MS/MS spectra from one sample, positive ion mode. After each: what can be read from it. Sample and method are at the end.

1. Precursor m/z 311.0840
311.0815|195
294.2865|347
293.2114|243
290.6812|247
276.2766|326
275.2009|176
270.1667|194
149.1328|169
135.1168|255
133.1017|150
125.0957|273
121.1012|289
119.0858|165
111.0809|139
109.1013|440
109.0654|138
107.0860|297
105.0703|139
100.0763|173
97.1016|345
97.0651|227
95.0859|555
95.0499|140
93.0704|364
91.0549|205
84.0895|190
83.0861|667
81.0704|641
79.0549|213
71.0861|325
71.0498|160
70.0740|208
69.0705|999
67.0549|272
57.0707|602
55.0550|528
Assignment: Low-mass fragments fit 119.0858 C9H11+, 109.1013 C8H13+, 109.0654 C7H9O+, 107.0860 C8H11+, 105.0703 C8H9+, 100.0763 C5H10NO+, 97.1016 C7H13+, 95.0859 C7H11+, 95.0499 C6H7O+, 93.0704 C7H9+, 91.0549 C7H7+, 83.0861 C6H11+, 81.0704 C6H9+, 79.0549 C6H7+, 71.0861 C5H11+, 71.0498 C4H7O+, 69.0705 C5H9+, 67.0549 C5H7+, 57.0707 C4H9+, 55.0550 C4H7+. It comes off at 512 s.

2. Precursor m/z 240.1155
223.2063|684
222.1500|219
205.1949|554
198.2232|236
172.0288|319
164.0791|786
163.0748|250
149.1329|359 C11H17+ loss of C2H2ClNO
149.0119|468
135.1169|317 C10H15+
131.0016|228
121.1020|227 C9H13+
114.0919|298 C6H12NO+
111.1172|222 C8H15+
111.0804|245 C7H11O+
110.1048|280
109.1014|529 C8H13+
107.0860|236 C8H11+
106.0369|553
105.0338|763 C7H5O+
100.0760|329 C5H10NO+
97.1014|744 C7H13+
95.0859|772 C7H11+
93.0703|522 C7H9+
86.0608|241 C4H8NO+
85.1016|267 C6H13+
83.0861|960 C6H11+
81.0706|866 C6H9+
79.0549|268 C6H7+
71.0862|531 C5H11+
69.0705|966 C5H9+
67.0549|445 C5H7+
59.0498|476 C3H7O+
57.0706|785 C4H9+
56.9655|484
55.0550|999 C4H7+
Assignment: Ion formula probably C13H19ClNO+. This scan alone may not settle the call. Estimated probability 0.74. It comes off at 514 s.

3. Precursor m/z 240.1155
223.2059|428
205.1955|480
198.2227|65
156.1384|93 C9H18NO+ loss of C4HCl
153.1272|79 C10H17O+ loss of C3H2ClN
149.1326|210 C11H17+ loss of C2H2ClNO
142.1225|74 C8H16NO+ loss of C5H3Cl
139.1119|95 C9H15O+
135.1169|273 C10H15+
128.1072|85 C7H14NO+
125.1325|61 C9H17+
123.1172|127 C9H15+
121.1015|196 C9H13+
114.0918|198 C6H12NO+
111.1171|120 C8H15+
111.0806|124 C7H11O+
109.1012|199 C8H13+
107.0857|135 C8H11+
100.0761|184 C5H10NO+
97.1016|434 C7H13+
97.0652|156 C6H9O+
95.0861|321 C7H11+
93.0703|141 C7H9+
86.0605|109 C4H8NO+
85.1015|66 C6H13+
83.0861|672 C6H11+
83.0497|66 C5H7O+
81.0705|301 C6H9+
79.0548|73 C6H7+
72.0812|75 C4H10N+
71.0862|217 C5H11+
69.0706|999 C5H9+
67.0550|182 C5H7+
58.0659|58 C3H8N+
57.0706|388 C4H9+
55.0550|476 C4H7+
Assignment: Ion formula probably C13H19ClNO+. Estimated probability 0.53. It comes off at 552 s.

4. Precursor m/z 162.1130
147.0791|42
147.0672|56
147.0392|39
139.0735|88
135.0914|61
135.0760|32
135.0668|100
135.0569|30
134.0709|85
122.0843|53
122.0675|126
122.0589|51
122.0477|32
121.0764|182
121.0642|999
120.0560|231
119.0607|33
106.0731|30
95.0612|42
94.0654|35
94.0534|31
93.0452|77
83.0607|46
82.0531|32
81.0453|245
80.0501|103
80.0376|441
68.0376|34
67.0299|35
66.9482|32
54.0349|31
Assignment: Composition C7H16NO3+; not identified further. This scan alone may not settle the call. Much of the strong signal is not assigned to this ion. It comes off at 576 s.

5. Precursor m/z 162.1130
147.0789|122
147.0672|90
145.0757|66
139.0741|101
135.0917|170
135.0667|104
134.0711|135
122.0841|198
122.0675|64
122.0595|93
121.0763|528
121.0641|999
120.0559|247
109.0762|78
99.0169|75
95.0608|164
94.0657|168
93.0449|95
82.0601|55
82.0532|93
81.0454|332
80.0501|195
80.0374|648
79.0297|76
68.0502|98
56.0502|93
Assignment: Composition C7H16NO3+; not identified further. This scan alone may not settle the call. Much of the strong signal is not assigned to this ion. It comes off at 633 s.

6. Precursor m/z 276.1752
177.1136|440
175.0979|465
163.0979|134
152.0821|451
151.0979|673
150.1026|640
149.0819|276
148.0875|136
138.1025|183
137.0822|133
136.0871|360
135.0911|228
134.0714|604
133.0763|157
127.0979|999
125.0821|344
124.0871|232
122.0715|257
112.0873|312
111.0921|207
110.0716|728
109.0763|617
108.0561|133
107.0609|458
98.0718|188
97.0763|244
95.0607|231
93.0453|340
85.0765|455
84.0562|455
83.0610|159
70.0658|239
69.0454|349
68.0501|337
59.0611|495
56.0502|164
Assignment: Composition C20H22N+; not identified further. This scan alone may not settle the call. Much of the strong signal is not assigned to this ion. It comes off at 641 s.

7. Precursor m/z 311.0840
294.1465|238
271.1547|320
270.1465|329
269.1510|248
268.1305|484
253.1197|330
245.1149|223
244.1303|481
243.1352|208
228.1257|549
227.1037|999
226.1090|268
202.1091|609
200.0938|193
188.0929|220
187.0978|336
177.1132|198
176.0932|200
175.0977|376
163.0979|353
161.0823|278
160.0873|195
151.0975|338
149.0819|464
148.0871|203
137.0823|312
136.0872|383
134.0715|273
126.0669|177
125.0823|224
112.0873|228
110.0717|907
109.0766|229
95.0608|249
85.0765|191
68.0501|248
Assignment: Low-mass fragments fit 109.0766 C6H9N2+, 95.0608 C5H7N2+, 85.0765 C4H9N2+, 68.0501 C4H6N+. It comes off at 652 s.

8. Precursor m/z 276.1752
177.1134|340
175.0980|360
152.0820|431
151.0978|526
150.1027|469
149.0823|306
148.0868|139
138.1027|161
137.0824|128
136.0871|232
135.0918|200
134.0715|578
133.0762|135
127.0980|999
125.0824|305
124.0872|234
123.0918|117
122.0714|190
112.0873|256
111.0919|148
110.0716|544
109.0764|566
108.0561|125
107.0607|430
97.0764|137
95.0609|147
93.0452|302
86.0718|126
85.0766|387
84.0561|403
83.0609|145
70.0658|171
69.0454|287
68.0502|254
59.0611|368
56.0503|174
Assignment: Low-mass fragments fit 111.0919 C6H11N2+, 97.0764 C5H9N2+, 85.0766 C4H9N2+, 83.0609 C4H7N2+, 70.0658 C4H8N+, 69.0454 C3H5N2+, 68.0502 C4H6N+, 59.0611 C2H7N2+, 56.0503 C3H6N+. It comes off at 670 s.

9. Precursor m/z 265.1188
265.1194|999 C13H17N2O4+ (precursor)
248.0932|124 C13H14NO4+ loss of NH3
238.1107|260
225.1012|297 C11H15NO4+•
224.0930|299 C11H14NO4+ loss of C2H3N
207.1241|117 C12H17NO2+•
206.1037|111 C11H14N2O2+•
181.1084|126
180.1246|122 C10H16N2O+•
179.1292|205
165.1134|142
164.1184|139
153.1134|138
152.1185|109
151.0975|135
139.0863|152 C7H11N2O+
138.1025|235
137.0825|137
136.0870|233
127.0980|309
124.0872|226
123.0919|152 C7H11N2+
122.0712|138
114.1032|138
113.1074|120 C6H13N2+
112.0874|487
111.0921|294 C6H11N2+
110.0717|691
109.0766|185 C6H9N2+
98.0716|187
97.0763|259 C5H9N2+
95.0608|123 C5H7N2+
85.0765|410 C4H9N2+
70.0658|165 C4H8N+
59.0611|504 C2H7N2+
56.0502|142 C3H6N+
Assignment: Ion formula probably C13H17N2O4+. This scan alone may not settle the call. Estimated probability 0.77. It comes off at 671 s.

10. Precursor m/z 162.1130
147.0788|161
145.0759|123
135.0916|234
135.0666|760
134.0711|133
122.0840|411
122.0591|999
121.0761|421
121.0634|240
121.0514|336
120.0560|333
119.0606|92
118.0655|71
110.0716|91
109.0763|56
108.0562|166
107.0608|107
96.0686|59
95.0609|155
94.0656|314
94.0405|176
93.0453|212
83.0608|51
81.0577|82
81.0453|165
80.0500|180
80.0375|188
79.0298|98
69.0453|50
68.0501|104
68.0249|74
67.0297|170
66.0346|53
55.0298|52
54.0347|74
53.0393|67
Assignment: Ion formula probably C7H16NO3+. The call may need more than this one scan. Much of the strong signal is not assigned to this ion. It comes off at 680 s.

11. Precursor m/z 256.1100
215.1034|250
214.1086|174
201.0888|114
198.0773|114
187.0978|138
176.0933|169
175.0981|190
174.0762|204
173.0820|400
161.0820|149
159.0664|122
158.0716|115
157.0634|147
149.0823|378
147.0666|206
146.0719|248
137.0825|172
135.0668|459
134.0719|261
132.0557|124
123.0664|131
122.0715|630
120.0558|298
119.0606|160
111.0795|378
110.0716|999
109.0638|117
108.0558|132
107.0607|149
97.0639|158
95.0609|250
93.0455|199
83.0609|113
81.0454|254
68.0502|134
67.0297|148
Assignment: Low-mass fragments fit 95.0609 C5H7N2+, 83.0609 C4H7N2+, 81.0454 C4H5N2+, 68.0502 C4H6N+, 67.0297 C3H3N2+. It comes off at 687 s.

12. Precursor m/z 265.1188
265.1203|999 C13H17N2O4+ (precursor)
250.0972|133
238.1085|272 C12H16NO4+ loss of HCN
225.1014|331 C11H15NO4+•
224.0931|406 C11H14NO4+ loss of C2H3N
197.0825|204
185.0824|155 C9H13O4+ loss of C4H4N2
183.0672|118 C12H9NO+•
170.0718|108 C12H10O+•
163.0982|118 C10H13NO+•
151.0974|173
149.0821|159 C6H13O4+
138.1024|152
137.0821|175 C5H13O4+
136.0874|190 C9H12O+•
135.0665|149 C5H11O4+
134.0713|180
127.0984|121
124.0873|124
122.0717|158 C8H10O+•
112.0875|276
111.0921|193 C6H11N2+
111.0795|134 C7H11O+
110.0717|841
109.0764|271 C6H9N2+
98.0719|146
97.0766|218 C5H9N2+
95.0609|199 C5H7N2+
85.0766|338 C4H9N2+
84.0563|162
83.0608|166 C4H7N2+
70.0659|114 C4H8N+
69.0455|112 C3H5N2+
68.0501|167 C4H6N+
59.0612|407 C2H7N2+
56.0504|110 C3H6N+
Assignment: Ion formula probably C13H17N2O4+. This scan alone may not settle the call. Estimated probability 0.79. It comes off at 701 s.

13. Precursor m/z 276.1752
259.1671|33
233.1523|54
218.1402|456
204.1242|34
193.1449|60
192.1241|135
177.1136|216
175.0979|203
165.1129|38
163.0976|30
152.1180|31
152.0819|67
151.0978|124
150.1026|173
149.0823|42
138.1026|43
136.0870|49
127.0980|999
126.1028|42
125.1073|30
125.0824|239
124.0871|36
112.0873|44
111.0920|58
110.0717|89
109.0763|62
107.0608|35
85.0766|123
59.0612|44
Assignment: Low-mass fragments fit 111.0920 C6H11N2+, 85.0766 C4H9N2+. It comes off at 722 s.

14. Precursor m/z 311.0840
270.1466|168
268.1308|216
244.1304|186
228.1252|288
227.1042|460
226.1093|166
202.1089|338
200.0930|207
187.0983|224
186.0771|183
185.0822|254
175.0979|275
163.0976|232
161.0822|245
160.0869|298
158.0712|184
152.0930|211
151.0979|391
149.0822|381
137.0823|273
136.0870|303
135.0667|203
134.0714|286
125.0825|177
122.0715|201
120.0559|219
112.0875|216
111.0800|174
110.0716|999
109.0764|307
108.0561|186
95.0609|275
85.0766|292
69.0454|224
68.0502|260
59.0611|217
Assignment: Low-mass fragments fit 109.0764 C6H9N2+, 95.0609 C5H7N2+, 85.0766 C4H9N2+, 69.0454 C3H5N2+, 68.0502 C4H6N+, 59.0611 C2H7N2+. It comes off at 722 s.

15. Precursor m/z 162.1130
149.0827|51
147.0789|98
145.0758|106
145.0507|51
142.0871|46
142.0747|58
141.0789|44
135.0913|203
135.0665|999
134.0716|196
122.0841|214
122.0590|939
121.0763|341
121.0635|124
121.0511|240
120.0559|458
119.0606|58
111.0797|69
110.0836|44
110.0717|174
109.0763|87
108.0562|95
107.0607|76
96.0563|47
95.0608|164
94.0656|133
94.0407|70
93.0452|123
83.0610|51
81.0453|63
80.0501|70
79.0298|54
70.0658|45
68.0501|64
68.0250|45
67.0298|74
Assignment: Composition C7H16NO3+; not identified further. This scan alone may not settle the call. It comes off at 722 s.

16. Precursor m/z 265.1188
265.1193|999 C13H17N2O4+ (precursor)
248.0938|72 C13H14NO4+ loss of NH3
238.1087|112 C12H16NO4+ loss of HCN
225.1012|115 C11H15NO4+•
224.0928|160 C11H14NO4+ loss of C2H3N
197.0825|67
178.1089|67 C10H14N2O+•
175.0983|81 C11H13NO+•
163.0981|88 C10H13NO+•
151.0981|103
149.0821|134 C6H13O4+
148.0871|67
138.1024|75
137.0825|76 C8H11NO+•
136.0872|162 C9H12O+•
135.0666|104
134.0717|88 C9H10O+•
125.0825|89
124.0873|78
123.0667|73
122.0717|94 C8H10O+•
120.0560|79 C8H8O+•
112.0872|225
110.0716|586
109.0766|156 C6H9N2+
108.0560|99 C7H8O+•
98.0716|124
97.0767|135 C5H9N2+
95.0609|101 C5H7N2+
85.0766|244 C4H9N2+
84.0562|96
83.0610|97 C4H7N2+
70.0657|76 C4H8N+
69.0456|91 C3H5N2+
68.0502|99 C4H6N+
59.0611|224 C2H7N2+
Assignment: Ion formula probably C13H17N2O4+. This scan alone may not settle the call. Estimated probability 0.85. It comes off at 722 s.

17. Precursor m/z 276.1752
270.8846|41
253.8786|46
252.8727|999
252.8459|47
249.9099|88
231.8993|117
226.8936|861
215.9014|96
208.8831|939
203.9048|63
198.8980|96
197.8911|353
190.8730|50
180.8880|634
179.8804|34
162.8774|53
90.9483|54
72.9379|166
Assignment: Ion formula probably C20H22N+. Much of the strong signal is not assigned to this ion. It comes off at 749 s.

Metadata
Source given for the study: chemicals
Instrument: Q Exactive Plus
Dose: 50 uM
Time: 45 min
Material: phenylacetyl L-glutamine
Setting: Floor surface
Dataset: Swabbing Project Massive Documents data
Accession: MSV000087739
